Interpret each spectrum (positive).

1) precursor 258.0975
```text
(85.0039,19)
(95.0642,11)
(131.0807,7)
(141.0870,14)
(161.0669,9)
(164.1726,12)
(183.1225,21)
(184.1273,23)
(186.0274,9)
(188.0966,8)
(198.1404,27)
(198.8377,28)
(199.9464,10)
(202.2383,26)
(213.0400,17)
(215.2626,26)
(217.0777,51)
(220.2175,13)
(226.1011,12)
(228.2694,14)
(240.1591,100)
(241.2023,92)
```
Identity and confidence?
Precursor loses C2H7N to 213.0400. Low-mass fragments fit 131.0807 C5H11N2O2+. No confident formula. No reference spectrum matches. Observed at 0.1 min.

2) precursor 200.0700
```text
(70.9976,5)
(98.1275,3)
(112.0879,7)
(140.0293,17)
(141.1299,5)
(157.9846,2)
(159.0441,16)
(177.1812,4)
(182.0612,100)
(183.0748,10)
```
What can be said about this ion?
C12H10NO2+; most likely C12H9NO2 as [M+H]+. No structure assigned. Confidence 0.72. Observed at 2.1 min.
Assigned peaks: 159.0441 C10H7O2+ loss of C2H3N; 182.0612 C12H8NO+ loss of H2O

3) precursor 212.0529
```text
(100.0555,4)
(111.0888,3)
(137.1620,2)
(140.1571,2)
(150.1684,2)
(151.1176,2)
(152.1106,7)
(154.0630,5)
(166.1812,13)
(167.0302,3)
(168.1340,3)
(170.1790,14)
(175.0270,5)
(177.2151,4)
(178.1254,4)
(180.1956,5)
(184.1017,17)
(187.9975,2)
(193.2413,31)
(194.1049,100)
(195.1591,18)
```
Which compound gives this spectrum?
Ion formula probably C7H11NNaO5+. A better scan would help confirm this. Some main peaks are unassigned, so the spectrum may be mixed. Observed at 2.2 min.

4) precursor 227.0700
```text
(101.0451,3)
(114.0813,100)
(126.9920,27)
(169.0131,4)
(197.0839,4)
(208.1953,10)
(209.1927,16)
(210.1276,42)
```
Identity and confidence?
Ion formula probably C12H12NaO3+. This ion alone may not settle the call. Some main peaks are unassigned, so the spectrum may be mixed. Observed at 2.4 min.

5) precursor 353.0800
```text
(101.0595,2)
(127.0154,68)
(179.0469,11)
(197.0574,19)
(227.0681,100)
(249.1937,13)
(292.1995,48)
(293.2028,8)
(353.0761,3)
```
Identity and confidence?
C9H23O10P2+; most likely C9H22O10P2 as [M+H]+. No structure assigned. Confidence 0.81. Observed at 2.6 min.
Assigned peaks: 127.0154 C2H8O4P+; 179.0469 C6H12O4P+ loss of C3H11O6P; 197.0574 C6H14O5P+ loss of C3H9O5P; 227.0681 C7H16O6P+ loss of C2H7O4P; 353.0761 C9H23O10P2+ precursor
Possible structures for C9H22O10P2 [M+H]+ (probability): COP(=O)(OC)OCC(CO)(CO)COP(=O)(OC)OC (in silico), p=18%; other, p=82%

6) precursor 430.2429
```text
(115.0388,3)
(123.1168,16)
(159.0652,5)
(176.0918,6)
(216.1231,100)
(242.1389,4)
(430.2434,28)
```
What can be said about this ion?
[M+H]+ of C21H35NO8, probably COC(=O)CCC(=O)OCCN1C(C)(C)CC(OC(=O)CCC(=O)OC)CC1(C)C. Confidence 0.77. Observed at 3.4 min.
Assigned peaks: 123.1168 C9H15+; 159.0652 C7H11O4+ from *CCOC(=O)CCC(=O)OC; 176.0918 C7H14NO4+; 216.1231 C10H18NO4+; 242.1389 C12H20NO4+ loss of C9H16O4; 430.2434 C21H36NO8+ precursor
Possible structures for C21H35NO8 [M+H]+ (probability): COC(=O)CCC(=O)OCCN1C(C)(C)CC(OC(=O)CCC(=O)OC)CC1(C)C, p=77%; other, p=23%

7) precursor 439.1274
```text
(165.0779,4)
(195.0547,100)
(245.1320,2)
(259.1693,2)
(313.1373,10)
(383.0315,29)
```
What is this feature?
Tentative formulas, best first: C21H24N2NaO5S+, score 0.10. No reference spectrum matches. Observed at 4.7 min.

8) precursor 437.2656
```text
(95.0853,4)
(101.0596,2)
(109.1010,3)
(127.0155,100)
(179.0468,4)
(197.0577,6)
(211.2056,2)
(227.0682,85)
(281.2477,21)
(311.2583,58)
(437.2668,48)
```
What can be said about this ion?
Tentative formulas, best first: C21H42O7P+, score 0.33; C23H37N2O6+, score 0.19. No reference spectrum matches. Observed at 7.1 min.

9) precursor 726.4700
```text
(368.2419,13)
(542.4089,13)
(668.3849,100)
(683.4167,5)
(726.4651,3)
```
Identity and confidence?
Tentative formulas, best first: C35H68NO14+, score 0.18. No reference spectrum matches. Observed at 7.4 min.

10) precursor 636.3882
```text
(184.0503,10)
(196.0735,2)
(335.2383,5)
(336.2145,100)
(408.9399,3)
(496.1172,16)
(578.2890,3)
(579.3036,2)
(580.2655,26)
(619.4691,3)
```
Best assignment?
Tentative formulas, best first: C38H54NO7+, score 0.08. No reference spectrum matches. Observed at 7.6 min.

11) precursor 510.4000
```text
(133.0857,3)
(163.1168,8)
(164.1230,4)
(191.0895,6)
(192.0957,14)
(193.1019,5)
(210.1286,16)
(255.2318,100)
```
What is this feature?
Tentatively CCCCCCCCCCCCCC(=O)OCCOCCOCCOCCOCCOCCO or a related isomer (C26H52O8, [M+NH4]+). Class: Fatty Acyls. Confidence 0.56. Observed at 7.8 min.
Assigned peaks: 210.1286 C15H16N+; 255.2318 C16H31O2+
Possible structures for C26H52O8 [M+NH4]+ (probability): CCCCCCCCCCCCCC(=O)OCCOCCOCCOCCOCCOCCO, p=56%; other, p=44%

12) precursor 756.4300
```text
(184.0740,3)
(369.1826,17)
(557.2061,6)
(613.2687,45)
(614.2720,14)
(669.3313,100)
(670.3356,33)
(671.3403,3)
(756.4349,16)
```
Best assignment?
No confident formula. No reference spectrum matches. Observed at 8.1 min.

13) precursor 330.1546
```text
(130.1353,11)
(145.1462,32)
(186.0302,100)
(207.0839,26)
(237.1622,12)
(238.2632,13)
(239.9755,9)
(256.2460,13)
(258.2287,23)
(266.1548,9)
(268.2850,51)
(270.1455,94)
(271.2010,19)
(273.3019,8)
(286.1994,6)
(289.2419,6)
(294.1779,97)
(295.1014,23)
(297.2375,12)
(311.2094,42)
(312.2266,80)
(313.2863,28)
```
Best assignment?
Precursor loses HCl to 294.1779. Low-mass fragments fit 145.1462 C6H17N4+, 130.1353 C6H16N3+. No confident formula. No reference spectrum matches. Observed at 9.5 min.

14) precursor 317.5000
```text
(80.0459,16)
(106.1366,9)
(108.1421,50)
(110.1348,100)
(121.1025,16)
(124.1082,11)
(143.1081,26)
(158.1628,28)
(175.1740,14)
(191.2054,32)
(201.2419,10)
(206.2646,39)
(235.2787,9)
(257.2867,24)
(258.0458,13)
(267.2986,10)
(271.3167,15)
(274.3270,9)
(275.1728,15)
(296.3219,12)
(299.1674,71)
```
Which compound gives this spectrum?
No confident formula. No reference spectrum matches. Observed at 11.1 min.

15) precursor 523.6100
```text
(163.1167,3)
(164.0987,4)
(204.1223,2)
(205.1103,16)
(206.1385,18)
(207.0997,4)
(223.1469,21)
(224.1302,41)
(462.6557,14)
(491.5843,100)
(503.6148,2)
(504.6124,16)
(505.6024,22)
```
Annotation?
Precursor loses H2O to 505.6024, CH4O to 491.5843. No confident formula. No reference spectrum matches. Observed at 11.9 min.

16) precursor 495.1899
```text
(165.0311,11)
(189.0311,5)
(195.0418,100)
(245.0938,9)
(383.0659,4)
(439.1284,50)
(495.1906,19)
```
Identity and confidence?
Precursor loses C4H8 to 439.1284. Tentative formulas, best first: C21H37O9P2+, score 0.13. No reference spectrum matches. Observed at 12.3 min.

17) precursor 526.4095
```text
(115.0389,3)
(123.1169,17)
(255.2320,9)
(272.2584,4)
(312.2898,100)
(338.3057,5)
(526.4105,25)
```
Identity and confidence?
Ion formula probably C28H57NNaO6+. This ion alone may not settle the call. Confidence 0.57. Observed at 14.5 min.
Assigned peaks: 123.1169 C9H15+; 255.2320 C16H31O2+; 312.2898 C19H38NO2+; 526.4105 C28H57NNaO6+ precursor

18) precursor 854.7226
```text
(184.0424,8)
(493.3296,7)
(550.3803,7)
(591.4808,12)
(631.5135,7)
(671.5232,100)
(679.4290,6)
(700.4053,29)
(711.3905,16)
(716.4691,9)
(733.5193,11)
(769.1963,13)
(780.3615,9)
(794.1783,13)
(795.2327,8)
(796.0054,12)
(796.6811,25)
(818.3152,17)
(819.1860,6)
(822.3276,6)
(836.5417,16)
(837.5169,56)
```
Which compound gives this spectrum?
Ion formula probably C54H96NO6+. Observed at 14.9 min.

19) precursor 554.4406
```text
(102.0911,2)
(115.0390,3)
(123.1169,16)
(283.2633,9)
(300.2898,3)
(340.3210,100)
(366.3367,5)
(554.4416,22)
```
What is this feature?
Tentative formulas, best first: C32H60NO6+, score 0.57. Assuming C32H60NO6+: peaks explained: 366.3367 C23H44NO2+, 340.3210 C21H42NO2+, 283.2633 C18H35O2+, 123.1169 C9H15+. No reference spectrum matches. Observed at 17.0 min.

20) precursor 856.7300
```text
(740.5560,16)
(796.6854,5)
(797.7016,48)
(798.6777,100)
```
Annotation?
Ion formula probably C54H96NO6+. What was isolated is the M+2 isotope of that ion. Observed at 17.4 min.

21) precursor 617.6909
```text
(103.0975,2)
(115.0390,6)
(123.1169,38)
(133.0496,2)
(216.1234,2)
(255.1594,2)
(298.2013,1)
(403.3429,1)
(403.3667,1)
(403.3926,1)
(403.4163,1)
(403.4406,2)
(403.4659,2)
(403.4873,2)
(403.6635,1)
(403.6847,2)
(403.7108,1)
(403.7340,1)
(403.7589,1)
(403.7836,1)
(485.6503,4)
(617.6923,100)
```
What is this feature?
Precursor loses C5H8O4 to 485.6503. Low-mass fragments fit 103.0975 C3H11N4+. No confident formula. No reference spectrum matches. Observed at 18.9 min.

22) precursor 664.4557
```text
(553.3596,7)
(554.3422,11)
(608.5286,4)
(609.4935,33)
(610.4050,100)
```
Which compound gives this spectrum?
Ion formula probably C42H64O4P+. What was isolated is the M+1 isotope of that ion. Observed at 21.1 min.

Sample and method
Mass spectrometer: LTQ Velos ETD
Run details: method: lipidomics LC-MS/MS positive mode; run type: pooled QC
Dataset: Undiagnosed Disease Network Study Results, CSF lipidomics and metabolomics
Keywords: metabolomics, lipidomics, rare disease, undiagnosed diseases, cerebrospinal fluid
